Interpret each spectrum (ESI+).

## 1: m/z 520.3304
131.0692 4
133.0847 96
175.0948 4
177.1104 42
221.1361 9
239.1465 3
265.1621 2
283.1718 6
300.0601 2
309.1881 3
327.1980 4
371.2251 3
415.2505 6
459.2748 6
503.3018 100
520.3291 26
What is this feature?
Main product ions: 503.3018 C22H47O12+, 221.1361 C10H21O5+, 177.1104 C8H17O4+, 133.0847 C6H13O3+. [M+NH4]+ of C22H46O12, probably undecaethylene glycol, OCCOCCOCCOCCOCCOCCOCCOCCOCCOCCOCCO. RT 202 s.
Ranked candidates for C22H46O12 [M+NH4]+: undecaethylene glycol, OCCOCCOCCOCCOCCOCCOCCOCCOCCOCCOCCO 82%; none of these 18%

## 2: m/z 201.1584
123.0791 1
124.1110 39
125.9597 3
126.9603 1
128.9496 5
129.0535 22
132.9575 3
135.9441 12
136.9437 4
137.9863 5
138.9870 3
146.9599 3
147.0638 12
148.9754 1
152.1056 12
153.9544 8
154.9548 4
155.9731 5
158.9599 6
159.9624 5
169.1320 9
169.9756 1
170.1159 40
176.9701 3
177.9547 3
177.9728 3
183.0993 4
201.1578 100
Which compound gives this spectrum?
Precursor loses CH5N to 170.1159, CH4O to 169.1320. Main product ions: 170.1159 C9H16NO2+, 124.1110 C8H14N+. Likely formula C10H20N2O2 ([M+H]+, ion C10H21N2O2+). RT 203 s.

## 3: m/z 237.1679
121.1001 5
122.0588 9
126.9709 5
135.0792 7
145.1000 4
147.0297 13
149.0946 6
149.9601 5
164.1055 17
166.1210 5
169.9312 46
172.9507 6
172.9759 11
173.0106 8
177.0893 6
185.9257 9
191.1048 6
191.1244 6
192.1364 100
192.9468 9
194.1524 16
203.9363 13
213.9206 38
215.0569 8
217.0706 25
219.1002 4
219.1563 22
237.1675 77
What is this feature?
Precursor loses H2O to 219.1563. Small ions: 164.1055 C10H14NO+, 122.0588 C7H8NO+. No confident formula. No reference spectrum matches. RT 205 s.

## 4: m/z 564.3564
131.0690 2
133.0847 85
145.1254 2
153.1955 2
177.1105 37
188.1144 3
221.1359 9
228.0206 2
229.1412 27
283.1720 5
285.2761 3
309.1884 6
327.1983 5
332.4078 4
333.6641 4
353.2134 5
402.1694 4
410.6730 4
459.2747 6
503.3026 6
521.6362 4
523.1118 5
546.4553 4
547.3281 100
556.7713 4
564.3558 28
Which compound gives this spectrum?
Precursor loses NH3 to 547.3281. Peaks explained: 547.3281 C24H51O13+, 177.1105 C8H17O4+, 133.0847 C6H13O3+. [M+NH4]+ of C24H50O13, probably dodecaethylene glycol, OCCOCCOCCOCCOCCOCCOCCOCCOCCOCCOCCOCCO. RT 212 s.
Ranked candidates for C24H50O13 [M+NH4]+: dodecaethylene glycol, OCCOCCOCCOCCOCCOCCOCCOCCOCCOCCOCCOCCO 77%; none of these 23%

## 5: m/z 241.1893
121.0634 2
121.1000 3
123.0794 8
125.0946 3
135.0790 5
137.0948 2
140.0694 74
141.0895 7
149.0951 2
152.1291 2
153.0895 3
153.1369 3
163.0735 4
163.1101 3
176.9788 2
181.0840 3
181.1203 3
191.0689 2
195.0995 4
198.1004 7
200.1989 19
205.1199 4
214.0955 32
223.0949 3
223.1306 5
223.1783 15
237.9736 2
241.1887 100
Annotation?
Precursor loses H2O to 223.1783. Fragment formulas: 223.1783 C13H23N2O+, 141.0895 C8H13O2+, 140.0694 C7H10NO2+, 123.0794 C8H11O+. Best ion formula, uncertain: C13H25N2O2+. RT 213 s.

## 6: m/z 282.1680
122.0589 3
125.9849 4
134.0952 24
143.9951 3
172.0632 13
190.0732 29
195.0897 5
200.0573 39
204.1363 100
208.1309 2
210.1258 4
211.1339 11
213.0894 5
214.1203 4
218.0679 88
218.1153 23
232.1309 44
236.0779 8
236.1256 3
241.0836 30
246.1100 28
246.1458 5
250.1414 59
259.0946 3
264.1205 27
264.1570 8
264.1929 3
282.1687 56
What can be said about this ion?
Precursor loses CH4O to 250.1414. Main product ions: 250.1414 C14H20NO3+, 232.1309 C14H18NO2+, 204.1363 C13H18NO+. Likely formula C15H23NO4 ([M+H]+, ion C15H24NO4+). RT 215 s.

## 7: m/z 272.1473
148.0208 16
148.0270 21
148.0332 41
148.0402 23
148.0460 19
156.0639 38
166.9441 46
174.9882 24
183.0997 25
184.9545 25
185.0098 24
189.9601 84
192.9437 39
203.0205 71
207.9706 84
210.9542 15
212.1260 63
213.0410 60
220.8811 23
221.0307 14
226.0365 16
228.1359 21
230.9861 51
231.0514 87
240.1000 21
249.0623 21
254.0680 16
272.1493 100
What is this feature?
Precursor loses C2H4O2 to 212.1260. Small ions: 156.0639 C7H10NO3+. No confident formula. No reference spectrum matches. RT 217 s.

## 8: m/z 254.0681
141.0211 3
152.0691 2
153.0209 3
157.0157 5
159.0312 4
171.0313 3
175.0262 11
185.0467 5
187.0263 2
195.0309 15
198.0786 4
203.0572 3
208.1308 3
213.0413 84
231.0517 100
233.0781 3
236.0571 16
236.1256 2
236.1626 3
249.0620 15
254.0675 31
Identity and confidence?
Likely metal adduct ion. RT 219 s.

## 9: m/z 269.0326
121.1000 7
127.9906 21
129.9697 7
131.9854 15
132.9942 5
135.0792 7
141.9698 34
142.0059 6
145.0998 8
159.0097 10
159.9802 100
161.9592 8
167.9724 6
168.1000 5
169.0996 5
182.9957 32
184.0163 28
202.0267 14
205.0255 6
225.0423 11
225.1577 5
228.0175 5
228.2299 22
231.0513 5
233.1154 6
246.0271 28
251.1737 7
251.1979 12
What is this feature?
Reads as iron adduct ion (FeC10H15NO4+). RT 219 s.

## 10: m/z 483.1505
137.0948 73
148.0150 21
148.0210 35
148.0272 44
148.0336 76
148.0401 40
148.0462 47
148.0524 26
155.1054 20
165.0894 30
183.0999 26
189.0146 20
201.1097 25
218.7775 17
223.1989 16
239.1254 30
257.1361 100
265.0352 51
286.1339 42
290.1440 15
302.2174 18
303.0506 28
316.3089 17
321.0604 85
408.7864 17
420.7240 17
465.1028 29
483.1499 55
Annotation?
Small ions: 165.0894 C10H13O2+, 155.1054 C9H15O2+, 137.0948 C9H13O+. No confident formula. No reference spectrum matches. RT 219 s.

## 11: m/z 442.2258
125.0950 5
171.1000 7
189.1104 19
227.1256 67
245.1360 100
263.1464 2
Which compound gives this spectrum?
Fragments: 245.1360 C12H21O5+, 227.1256 C12H19O4+, 189.1104 C9H17O4+, 171.1000 C9H15O3+. A weak lead: MGMG 9:1;O2, C18H32O11, [M+NH4]+. RT 220 s.

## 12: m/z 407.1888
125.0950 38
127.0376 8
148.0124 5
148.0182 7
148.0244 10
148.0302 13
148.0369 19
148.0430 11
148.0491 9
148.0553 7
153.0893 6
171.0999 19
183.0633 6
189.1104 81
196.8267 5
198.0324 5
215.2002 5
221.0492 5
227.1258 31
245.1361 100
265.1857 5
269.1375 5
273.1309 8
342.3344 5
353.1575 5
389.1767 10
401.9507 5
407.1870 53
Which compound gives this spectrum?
Precursor loses C6H10O5 to 245.1361, C6H12O6 to 227.1258. Small ions: 171.0999 C9H15O3+, 127.0376 C6H7O3+, 125.0950 C8H13O+. No confident formula. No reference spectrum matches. RT 221 s.

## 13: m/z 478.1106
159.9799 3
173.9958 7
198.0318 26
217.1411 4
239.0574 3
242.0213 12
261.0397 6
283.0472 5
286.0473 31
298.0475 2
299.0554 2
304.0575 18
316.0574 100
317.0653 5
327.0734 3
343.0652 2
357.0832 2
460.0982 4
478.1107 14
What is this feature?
Reads as iron adduct ion (FeC18H30O11+). RT 221 s.

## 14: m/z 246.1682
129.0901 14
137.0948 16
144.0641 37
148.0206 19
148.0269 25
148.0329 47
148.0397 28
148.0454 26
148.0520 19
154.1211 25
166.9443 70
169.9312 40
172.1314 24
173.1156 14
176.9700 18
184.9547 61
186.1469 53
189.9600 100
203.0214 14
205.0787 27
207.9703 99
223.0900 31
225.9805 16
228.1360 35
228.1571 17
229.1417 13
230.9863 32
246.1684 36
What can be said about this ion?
Precursor loses H2O to 228.1571, C2H4O2 to 186.1469. Main product ions: 228.1571 C12H22NO3+, 186.1469 C10H20NO2+, 172.1314 C9H18NO2+, 154.1211 C9H16NO+, 144.0641 C6H10NO3+, 137.0948 C9H13O+. Best ion formula, uncertain: C12H24NO4+. RT 224 s.

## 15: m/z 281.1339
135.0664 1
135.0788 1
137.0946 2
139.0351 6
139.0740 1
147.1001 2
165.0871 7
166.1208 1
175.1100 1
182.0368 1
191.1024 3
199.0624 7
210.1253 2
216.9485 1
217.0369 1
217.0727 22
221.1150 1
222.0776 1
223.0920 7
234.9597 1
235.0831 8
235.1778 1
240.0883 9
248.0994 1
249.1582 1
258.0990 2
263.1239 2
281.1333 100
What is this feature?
Small ions: 147.1001 C7H15O3+, 137.0946 C9H13O+. No confident formula. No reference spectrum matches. RT 225 s.

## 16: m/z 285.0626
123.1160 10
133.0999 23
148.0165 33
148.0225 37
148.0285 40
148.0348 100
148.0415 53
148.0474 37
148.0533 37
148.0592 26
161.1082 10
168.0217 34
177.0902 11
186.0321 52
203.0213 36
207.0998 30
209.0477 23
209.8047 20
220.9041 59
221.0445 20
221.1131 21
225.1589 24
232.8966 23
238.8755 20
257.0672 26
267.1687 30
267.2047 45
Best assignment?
Precursor loses CO to 257.0672. Small ions: 133.0999 C10H13+. No confident formula. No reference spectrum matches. RT 227 s.

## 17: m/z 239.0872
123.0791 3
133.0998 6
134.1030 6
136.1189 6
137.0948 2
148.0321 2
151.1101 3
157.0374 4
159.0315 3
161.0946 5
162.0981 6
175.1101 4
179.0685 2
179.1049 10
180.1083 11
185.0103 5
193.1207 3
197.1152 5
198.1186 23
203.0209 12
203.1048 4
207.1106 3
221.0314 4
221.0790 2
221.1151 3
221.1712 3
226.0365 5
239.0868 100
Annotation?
Best ion formula, uncertain: C10H16NaO5+. The call may need more than this one scan. RT 227 s.

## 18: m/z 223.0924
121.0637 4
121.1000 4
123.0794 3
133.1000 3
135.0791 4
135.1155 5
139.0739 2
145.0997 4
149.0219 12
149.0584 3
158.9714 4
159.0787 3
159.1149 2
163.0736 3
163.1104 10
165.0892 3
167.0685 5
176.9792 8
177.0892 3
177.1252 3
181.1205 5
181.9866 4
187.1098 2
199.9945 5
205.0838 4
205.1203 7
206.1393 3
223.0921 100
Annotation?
The ion is C10H16NaO4+. Another ion of the same compound would help confirm this. RT 227 s.

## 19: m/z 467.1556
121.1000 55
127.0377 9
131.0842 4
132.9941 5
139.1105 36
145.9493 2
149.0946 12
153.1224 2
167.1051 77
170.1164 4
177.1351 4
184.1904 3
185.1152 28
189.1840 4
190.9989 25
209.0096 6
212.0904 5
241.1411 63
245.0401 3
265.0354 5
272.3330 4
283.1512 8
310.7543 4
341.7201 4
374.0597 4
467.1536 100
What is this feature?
Small ions: 167.1051 C10H15O2+, 149.0946 C10H13O+, 139.1105 C9H15O+, 127.0377 C6H7O3+, 121.1000 C9H13+. Formula candidates: C20H27N4O7S+ (score 0.26, explains 86%). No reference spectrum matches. RT 228 s.

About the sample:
Acquired on: Orbitrap Fusion
Preparation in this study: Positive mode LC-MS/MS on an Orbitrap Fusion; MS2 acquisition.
Method: positive mode, MS2, Orbitrap Fusion
Study: DOM Interlab-LCMS 2021 - lab20
Tags: Marine DOM, algal extracts, interlab study
